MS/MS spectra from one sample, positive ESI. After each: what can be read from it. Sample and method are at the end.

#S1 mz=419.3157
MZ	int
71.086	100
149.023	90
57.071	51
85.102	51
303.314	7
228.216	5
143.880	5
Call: Ion C26H43O4+, likely [M+H]+ of C26H42O4; structure open. Likely class: Benzene and substituted derivatives. Observed at 3.4 min.
Peak formulas, by exact mass: 57.071: C4H9+ | 71.086: C5H11+ | 85.102: C6H13+ | 149.023: C8H5O3+
Candidates for C26H42O4 [M+H]+, with the chance of each: Diisononyl phthalate, CC(C)CCCCCCOC(=O)c1ccccc1C(=O)OCCCCCCC(C)C (0.30) | Bis(3,5,5-trimethylhexyl) phthalate, CC(CCOC(=O)c1ccccc1C(=O)OCCC(C)CC(C)(C)C)CC(C)(C)C (0.05) | bis(2,4-dimethylheptyl) benzene-1,2-dicarboxylate, CCCC(C)CC(C)COC(=O)c1ccccc1C(=O)OCC(C)CC(C)CCC (0.03) | something else (0.62)

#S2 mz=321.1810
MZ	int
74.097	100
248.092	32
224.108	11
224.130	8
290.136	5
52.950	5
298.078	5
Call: Ion C17H25N2O4+, likely [M+H]+ of C17H24N2O4; structure open. Observed at 3.1 min.
Peak formulas, by exact mass: 74.097: C4H12N+ | 224.108: C15H14NO+ | 248.092: C13H14NO4+

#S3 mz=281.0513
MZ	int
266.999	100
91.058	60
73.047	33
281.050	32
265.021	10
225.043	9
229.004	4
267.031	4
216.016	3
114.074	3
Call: Likely siloxane background ion. Observed at 2.6 min.

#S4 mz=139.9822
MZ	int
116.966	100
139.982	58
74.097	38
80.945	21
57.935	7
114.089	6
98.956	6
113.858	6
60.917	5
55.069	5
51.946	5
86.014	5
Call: Likely inorganic or metal-containing ion. Observed at 3.4 min.

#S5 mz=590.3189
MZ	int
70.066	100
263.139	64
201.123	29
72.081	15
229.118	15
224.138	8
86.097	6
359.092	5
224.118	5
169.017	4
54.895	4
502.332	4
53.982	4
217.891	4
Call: Tentatively CC(C)CC(N)C(=O)NC(C(=O)NC(Cc1ccccc1)C(=O)N1CCCC1C(=O)NC(CC(=O)O)C(=O)O)C(C)C or a related isomer (C29H43N5O8, [M+H]+). Observed at 2.8 min.
Peak formulas, by exact mass: 70.066: C4H8N+ | 72.081: C4H10N+ | 86.097: C5H12N+ | 201.123: C9H17N2O3+ | 224.118: C14H14N3+ | 229.118: C10H17N2O4+ | 263.139: C14H19N2O3+

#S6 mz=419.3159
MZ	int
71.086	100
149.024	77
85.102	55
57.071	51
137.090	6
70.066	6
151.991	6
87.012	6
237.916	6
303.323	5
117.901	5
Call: Ion C26H43O4+, likely [M+H]+ of C26H42O4; structure open. Likely class: Benzene and substituted derivatives. Observed at 2.5 min.
Peak formulas, by exact mass: 57.071: C4H9+ | 71.086: C5H11+ | 85.102: C6H13+ | 149.024: C8H5O3+
Candidates for C26H42O4 [M+H]+, with the chance of each: Diisononyl phthalate, CC(C)CCCCCCOC(=O)c1ccccc1C(=O)OCCCCCCC(C)C (0.30) | Bis(3,5,5-trimethylhexyl) phthalate, CC(CCOC(=O)c1ccccc1C(=O)OCCC(C)CC(C)(C)C)CC(C)(C)C (0.05) | bis(2,4-dimethylheptyl) benzene-1,2-dicarboxylate, CCCC(C)CC(C)COC(=O)c1ccccc1C(=O)OCC(C)CC(C)CCC (0.03) | something else (0.62)

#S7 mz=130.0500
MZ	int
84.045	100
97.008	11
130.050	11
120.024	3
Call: Ion C5H8NO3+, likely [M+H]+ of C5H7NO3; structure open. Observed at 3.4 min.
Peak formulas, by exact mass: 84.045: C4H6NO+ | 130.050: precursor
Candidates for C5H7NO3 [M+H]+, with the chance of each: Pyroglutamic acid, O=C1CCC(C(=O)O)N1 (0.27) | 4-Oxoproline, O=C1CNC(C(=O)O)C1 (0.04) | something else (0.69)

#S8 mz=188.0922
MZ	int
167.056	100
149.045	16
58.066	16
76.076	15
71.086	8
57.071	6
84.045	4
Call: Likely siloxane background ion. Observed at 3.3 min.

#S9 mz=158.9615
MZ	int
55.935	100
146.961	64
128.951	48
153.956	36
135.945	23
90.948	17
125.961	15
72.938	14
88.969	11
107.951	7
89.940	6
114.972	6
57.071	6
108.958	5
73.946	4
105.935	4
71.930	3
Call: Likely inorganic or metal-containing ion. Observed at 2.9 min.

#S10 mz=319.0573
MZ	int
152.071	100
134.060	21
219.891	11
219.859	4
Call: By mass alone: 134.060 C8H8NO+. Ranked ion formulas (unconfirmed): C9H16N2NaO7S+ 0.10. Observed at 2.9 min.

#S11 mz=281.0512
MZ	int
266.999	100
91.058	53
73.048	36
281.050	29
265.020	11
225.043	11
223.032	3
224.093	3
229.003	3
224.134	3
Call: Likely siloxane background ion. Observed at 3.3 min.

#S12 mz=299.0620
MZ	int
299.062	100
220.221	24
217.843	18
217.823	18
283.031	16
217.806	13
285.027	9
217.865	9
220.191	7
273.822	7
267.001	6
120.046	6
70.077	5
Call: Tentative composition C12H16N2O3PS+. This scan alone may not settle the call. Observed at 2.6 min.

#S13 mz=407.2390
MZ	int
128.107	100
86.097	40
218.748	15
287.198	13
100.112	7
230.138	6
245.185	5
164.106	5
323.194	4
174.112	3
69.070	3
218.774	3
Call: Tentative composition C18H35N2O8+. Another ion of the same compound would help confirm this. Observed at 2.5 min.
Peak formulas, by exact mass: 86.097: C5H12N+ | 100.112: C6H14N+ | 128.107: C7H14NO+ | 230.138: C11H20NO4+ | 287.198: C14H27N2O4+

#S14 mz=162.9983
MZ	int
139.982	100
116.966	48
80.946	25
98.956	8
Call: Likely inorganic or metal-containing ion. Observed at 2.8 min.

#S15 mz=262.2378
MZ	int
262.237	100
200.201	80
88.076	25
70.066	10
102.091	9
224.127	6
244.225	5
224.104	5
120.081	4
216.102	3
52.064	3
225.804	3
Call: [M+H]+ of C14H31NO3; best candidate, uncertain: 2-[2-(2-hydroxyethoxy)ethyl-octylamino]ethanol, CCCCCCCCN(CCO)CCOCCO. Likely class: Organonitrogen compounds. Observed at 2.5 min.
Peak formulas, by exact mass: 70.066: C4H8N+ | 88.076: C4H10NO+ | 102.091: C5H12NO+ | 200.201: C12H26NO+ | 262.237: precursor
Candidates for C14H31NO3 [M+H]+, with the chance of each: 2-[2-(2-hydroxyethoxy)ethyl-octylamino]ethanol, CCCCCCCCN(CCO)CCOCCO (0.69) | something else (0.31)

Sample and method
Organisms in the study include: Botrytis cinerea, Bacillus subtilis
Instrument: Q Exactive HF
Study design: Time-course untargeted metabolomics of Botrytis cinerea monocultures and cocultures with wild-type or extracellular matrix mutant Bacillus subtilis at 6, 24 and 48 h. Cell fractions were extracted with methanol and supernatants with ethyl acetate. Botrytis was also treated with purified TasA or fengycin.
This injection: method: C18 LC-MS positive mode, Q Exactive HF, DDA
Dataset: Botrytis-Bacillus - Interaction
